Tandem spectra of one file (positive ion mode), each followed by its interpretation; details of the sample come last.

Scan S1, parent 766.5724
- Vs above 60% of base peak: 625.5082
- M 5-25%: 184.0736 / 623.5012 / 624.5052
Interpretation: Ion formula probably C44H81NO7P+. tR 6.2 min.

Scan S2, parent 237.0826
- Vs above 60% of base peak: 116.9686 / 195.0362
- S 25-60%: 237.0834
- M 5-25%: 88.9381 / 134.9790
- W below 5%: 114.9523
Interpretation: Probably not a sample metabolite as such: calcium adduct ion, CaC8H21O3S+. tR 11.3 min.

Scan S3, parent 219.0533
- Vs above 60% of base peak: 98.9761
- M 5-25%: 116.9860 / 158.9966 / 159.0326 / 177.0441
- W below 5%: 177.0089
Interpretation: Reads as metal adduct ion. tR 18.2 min.

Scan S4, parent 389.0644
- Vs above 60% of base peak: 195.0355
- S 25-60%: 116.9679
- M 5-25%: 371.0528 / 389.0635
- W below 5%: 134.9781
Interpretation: Possibly a dimer of the ion at 195.0355. tR 11.4 min.

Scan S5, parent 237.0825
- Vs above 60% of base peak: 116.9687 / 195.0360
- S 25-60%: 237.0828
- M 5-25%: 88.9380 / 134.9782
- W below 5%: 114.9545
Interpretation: Probably not a sample metabolite as such: calcium adduct ion, CaC8H21O3S+. tR 9.8 min.

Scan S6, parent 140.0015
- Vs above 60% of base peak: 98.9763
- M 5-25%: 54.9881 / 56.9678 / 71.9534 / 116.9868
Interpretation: Reads as inorganic or metal-containing ion. tR 18.1 min.

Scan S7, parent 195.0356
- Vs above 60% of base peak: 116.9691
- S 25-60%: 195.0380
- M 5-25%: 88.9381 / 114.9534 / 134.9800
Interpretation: Reads as inorganic or metal-containing ion. tR 7.6 min.

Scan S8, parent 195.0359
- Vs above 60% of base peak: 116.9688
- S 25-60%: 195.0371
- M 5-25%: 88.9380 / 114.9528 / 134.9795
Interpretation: Reads as inorganic or metal-containing ion. tR 11.2 min.

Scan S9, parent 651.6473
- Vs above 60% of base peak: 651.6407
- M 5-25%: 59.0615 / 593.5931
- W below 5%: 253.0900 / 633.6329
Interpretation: Ion formula probably C42H84NO3+. The selected precursor is its M+1 isotope peak. tR 8.3 min.

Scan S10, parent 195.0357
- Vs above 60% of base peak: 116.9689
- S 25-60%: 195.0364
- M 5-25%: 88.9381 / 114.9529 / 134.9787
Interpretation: Reads as inorganic or metal-containing ion. tR 11.3 min.

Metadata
Organism or sample type: Mus musculus
Run details: method: positive ion mode; material: Kidney; health: diabetic; genotype: db/db diabetic
Project: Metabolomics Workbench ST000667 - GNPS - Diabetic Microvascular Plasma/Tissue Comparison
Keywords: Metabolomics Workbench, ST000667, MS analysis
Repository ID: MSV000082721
